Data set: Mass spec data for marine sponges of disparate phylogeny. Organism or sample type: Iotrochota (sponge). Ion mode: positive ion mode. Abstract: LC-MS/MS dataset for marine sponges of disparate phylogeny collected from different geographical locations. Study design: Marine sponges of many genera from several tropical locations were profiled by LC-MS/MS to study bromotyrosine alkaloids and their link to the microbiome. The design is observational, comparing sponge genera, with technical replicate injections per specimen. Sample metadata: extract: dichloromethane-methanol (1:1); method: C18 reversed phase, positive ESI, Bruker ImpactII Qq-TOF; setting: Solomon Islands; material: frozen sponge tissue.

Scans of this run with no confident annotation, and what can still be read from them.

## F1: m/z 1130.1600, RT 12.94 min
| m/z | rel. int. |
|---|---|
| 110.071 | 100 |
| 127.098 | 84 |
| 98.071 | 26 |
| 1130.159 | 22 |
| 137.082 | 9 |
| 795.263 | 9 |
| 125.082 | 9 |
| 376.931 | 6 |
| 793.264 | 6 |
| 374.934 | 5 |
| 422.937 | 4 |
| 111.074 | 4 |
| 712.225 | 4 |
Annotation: By mass alone: 137.082 C6H9N4+, 127.098 C5H11N4+, 125.082 C5H9N4+, 110.071 C5H8N3+, 98.071 C4H8N3+. Commonly read as 110.071 (histidine immonium), though other structures fit.

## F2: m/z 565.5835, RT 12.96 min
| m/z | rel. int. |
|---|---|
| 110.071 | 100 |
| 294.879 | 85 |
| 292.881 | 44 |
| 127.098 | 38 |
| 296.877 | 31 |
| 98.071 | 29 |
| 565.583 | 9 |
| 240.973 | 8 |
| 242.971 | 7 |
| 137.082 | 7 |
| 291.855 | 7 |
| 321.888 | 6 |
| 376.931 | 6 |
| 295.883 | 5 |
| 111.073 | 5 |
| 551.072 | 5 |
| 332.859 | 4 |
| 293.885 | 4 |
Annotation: Likely inorganic or metal-containing ion. Confidence 0.80.

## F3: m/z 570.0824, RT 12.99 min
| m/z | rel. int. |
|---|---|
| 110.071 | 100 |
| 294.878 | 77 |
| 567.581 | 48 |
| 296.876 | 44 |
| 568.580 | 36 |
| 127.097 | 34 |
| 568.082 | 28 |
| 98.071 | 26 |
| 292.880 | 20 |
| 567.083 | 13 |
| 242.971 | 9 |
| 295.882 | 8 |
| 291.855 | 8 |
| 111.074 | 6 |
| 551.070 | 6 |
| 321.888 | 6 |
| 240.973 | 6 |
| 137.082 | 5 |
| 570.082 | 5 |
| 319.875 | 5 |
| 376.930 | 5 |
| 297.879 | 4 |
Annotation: Likely inorganic or metal-containing ion. Confidence 0.80.

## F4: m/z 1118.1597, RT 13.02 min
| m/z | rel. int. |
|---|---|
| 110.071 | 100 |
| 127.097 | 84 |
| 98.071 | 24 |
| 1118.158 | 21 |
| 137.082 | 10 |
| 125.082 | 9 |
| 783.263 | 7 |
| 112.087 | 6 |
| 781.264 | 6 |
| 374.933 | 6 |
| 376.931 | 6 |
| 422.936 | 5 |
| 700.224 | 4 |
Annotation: By mass alone: 137.082 C6H9N4+, 127.097 C5H11N4+, 125.082 C5H9N4+, 112.087 C5H10N3+, 110.071 C5H8N3+, 98.071 C4H8N3+. Commonly read as 110.071 (histidine immonium), though other structures fit.

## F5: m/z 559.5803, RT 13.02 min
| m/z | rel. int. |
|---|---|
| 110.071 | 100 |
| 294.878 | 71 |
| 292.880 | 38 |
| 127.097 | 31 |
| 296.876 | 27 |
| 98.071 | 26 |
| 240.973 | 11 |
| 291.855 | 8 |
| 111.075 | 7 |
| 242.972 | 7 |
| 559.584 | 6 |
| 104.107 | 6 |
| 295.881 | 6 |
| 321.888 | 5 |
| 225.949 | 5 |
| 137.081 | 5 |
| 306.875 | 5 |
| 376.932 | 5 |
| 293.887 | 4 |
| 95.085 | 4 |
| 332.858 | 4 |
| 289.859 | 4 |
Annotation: Likely inorganic or metal-containing ion. Confidence 0.80.

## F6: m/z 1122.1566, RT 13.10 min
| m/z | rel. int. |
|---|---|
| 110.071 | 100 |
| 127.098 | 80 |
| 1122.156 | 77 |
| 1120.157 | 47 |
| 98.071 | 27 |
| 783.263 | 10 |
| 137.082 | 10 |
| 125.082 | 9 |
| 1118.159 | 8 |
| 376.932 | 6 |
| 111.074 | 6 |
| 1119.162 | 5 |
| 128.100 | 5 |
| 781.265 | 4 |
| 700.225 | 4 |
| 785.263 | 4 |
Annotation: By mass alone: 137.082 C6H9N4+, 127.098 C5H11N4+, 125.082 C5H9N4+, 110.071 C5H8N3+, 98.071 C4H8N3+. Commonly read as 110.071 (histidine immonium), though other structures fit.

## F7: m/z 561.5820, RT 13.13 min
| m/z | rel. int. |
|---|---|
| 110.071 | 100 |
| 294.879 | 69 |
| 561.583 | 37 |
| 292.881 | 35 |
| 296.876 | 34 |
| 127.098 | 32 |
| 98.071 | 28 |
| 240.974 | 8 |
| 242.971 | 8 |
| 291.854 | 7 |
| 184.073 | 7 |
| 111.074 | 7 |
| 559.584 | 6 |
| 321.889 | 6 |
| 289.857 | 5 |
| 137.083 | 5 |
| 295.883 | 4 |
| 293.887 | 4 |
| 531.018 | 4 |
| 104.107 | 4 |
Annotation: Likely inorganic or metal-containing ion. Confidence 0.80.

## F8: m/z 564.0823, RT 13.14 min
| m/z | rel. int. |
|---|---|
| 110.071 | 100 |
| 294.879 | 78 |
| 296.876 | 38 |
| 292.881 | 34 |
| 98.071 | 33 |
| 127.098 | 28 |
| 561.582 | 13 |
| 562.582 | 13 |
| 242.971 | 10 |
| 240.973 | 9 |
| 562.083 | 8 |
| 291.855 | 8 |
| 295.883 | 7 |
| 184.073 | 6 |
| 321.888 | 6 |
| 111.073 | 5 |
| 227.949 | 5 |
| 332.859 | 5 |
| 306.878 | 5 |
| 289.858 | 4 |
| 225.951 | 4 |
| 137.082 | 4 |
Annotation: By mass alone: 127.098 C5H11N4+, 110.071 C5H8N3+, 98.071 C4H8N3+. Commonly read as 110.071 (histidine immonium), though other structures fit.

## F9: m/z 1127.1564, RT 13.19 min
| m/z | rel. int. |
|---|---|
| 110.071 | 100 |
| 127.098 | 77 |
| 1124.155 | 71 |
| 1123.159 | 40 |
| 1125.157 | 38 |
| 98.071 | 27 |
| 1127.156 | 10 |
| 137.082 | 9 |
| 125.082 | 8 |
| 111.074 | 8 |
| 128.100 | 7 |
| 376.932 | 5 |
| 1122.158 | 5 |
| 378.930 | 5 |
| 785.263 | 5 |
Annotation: By mass alone: 137.082 C6H9N4+, 127.098 C5H11N4+, 125.082 C5H9N4+, 110.071 C5H8N3+, 98.071 C4H8N3+. Commonly read as 110.071 (histidine immonium), though other structures fit.

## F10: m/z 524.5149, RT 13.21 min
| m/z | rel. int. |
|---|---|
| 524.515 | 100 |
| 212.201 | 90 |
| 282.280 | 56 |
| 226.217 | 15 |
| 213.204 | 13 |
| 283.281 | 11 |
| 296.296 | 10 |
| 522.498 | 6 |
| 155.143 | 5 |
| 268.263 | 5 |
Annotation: Candidate ion formulas, none certain: C32H66N3O2+ (score 0.42, explains 74%). By mass alone: 155.143 C10H19O+.

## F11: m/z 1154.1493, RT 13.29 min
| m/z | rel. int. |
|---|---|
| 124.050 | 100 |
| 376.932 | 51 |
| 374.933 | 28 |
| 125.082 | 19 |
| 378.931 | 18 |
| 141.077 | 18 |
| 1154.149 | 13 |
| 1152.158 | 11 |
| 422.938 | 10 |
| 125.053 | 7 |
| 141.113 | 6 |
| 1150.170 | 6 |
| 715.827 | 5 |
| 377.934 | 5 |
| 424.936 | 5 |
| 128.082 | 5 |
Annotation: By mass alone: 141.113 C6H13N4+, 141.077 C5H9N4O+, 125.082 C5H9N4+, 124.050 C5H6N3O+.

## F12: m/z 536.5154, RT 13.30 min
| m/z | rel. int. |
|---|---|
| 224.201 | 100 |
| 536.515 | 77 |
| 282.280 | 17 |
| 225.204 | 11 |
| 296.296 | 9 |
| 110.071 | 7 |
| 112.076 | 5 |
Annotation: Candidate ion formulas, none certain: C33H66N3O2+ (score 0.31, explains 67%). By mass alone: 110.071 C5H8N3+.

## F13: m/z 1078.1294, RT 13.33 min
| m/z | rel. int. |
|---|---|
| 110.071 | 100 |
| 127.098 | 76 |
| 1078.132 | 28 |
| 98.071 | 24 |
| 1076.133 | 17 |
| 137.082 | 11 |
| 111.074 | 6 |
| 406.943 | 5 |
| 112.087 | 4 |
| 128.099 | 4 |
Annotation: By mass alone: 137.082 C6H9N4+, 127.098 C5H11N4+, 110.071 C5H8N3+, 98.071 C4H8N3+. Commonly read as 110.071 (histidine immonium), though other structures fit.

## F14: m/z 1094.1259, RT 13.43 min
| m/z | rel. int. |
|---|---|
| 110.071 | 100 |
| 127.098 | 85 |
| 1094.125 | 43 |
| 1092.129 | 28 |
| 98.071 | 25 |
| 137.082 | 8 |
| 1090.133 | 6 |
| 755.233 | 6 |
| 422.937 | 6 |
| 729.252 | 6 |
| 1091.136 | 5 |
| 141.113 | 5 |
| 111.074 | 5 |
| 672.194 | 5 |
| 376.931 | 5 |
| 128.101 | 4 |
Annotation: By mass alone: 141.113 C6H13N4+, 137.082 C6H9N4+, 127.098 C5H11N4+, 110.071 C5H8N3+, 98.071 C4H8N3+. Commonly read as 110.071 (histidine immonium), though other structures fit.

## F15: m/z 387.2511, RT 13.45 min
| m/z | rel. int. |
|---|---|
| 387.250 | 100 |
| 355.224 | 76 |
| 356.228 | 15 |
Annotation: Tentative composition C22H36NaO4+. Confidence 0.69.
Annotated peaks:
  387.250 precursor
  355.224 C21H32NaO3+

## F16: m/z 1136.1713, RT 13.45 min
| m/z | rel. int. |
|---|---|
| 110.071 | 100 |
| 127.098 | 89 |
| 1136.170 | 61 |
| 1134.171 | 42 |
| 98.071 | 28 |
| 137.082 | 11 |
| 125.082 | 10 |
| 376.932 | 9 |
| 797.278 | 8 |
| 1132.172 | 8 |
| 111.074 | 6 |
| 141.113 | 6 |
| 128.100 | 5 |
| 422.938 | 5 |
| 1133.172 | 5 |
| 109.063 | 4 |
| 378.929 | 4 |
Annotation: By mass alone: 141.113 C6H13N4+, 137.082 C6H9N4+, 127.098 C5H11N4+, 110.071 C5H8N3+, 98.071 C4H8N3+. Commonly read as 110.071 (histidine immonium), though other structures fit.

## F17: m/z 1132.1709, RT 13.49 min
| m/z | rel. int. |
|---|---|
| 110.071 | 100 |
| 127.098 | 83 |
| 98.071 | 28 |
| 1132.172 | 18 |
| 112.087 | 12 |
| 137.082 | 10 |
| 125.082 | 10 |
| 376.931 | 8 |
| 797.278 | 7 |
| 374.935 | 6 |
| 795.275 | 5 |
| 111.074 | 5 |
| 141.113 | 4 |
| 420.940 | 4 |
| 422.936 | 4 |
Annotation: By mass alone: 137.082 C6H9N4+, 127.098 C5H11N4+, 125.082 C5H9N4+, 112.087 C5H10N3+, 110.071 C5H8N3+, 98.071 C4H8N3+. Commonly read as 110.071 (histidine immonium), though other structures fit.

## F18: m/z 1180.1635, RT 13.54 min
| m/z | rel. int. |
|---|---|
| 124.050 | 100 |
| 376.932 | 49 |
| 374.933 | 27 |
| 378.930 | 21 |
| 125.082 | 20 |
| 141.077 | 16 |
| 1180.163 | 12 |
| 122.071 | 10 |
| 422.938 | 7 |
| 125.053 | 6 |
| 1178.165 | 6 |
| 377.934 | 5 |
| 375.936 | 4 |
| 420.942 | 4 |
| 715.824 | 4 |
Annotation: By mass alone: 125.082 C5H9N4+, 124.050 C5H6N3O+.

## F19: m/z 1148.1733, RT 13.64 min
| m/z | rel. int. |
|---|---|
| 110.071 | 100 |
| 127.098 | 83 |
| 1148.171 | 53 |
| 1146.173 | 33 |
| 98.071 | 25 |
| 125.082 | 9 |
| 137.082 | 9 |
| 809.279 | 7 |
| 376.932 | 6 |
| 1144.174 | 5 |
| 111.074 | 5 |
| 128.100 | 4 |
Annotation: By mass alone: 137.082 C6H9N4+, 127.098 C5H11N4+, 125.082 C5H9N4+, 110.071 C5H8N3+, 98.071 C4H8N3+. Commonly read as 110.071 (histidine immonium), though other structures fit.

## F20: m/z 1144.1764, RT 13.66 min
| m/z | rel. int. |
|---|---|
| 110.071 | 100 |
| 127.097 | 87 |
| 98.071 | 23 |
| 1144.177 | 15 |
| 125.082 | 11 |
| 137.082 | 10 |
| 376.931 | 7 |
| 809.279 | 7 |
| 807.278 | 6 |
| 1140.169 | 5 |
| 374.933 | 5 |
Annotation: By mass alone: 137.082 C6H9N4+, 127.097 C5H11N4+, 125.082 C5H9N4+, 110.071 C5H8N3+, 98.071 C4H8N3+. Commonly read as 110.071 (histidine immonium), though other structures fit.

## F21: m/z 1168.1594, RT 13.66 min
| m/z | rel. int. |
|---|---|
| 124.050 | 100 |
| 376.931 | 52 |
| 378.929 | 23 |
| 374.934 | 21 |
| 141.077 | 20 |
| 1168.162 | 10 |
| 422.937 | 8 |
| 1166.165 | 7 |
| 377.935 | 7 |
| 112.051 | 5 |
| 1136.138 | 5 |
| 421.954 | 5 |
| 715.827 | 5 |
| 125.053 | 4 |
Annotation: By mass alone: 141.077 C5H9N4O+, 124.050 C5H6N3O+.

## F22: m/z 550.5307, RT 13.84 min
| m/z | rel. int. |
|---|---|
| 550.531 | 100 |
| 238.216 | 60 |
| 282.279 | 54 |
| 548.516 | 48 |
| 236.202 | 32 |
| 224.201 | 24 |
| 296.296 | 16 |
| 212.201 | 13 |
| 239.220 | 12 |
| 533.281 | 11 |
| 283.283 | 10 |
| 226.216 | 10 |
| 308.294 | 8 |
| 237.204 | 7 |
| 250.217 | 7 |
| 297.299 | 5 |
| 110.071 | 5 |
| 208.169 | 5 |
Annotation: Candidate ion formulas, none certain: C34H68N3O2+ (score 0.09, explains 59%). By mass alone: 110.071 C5H8N3+.
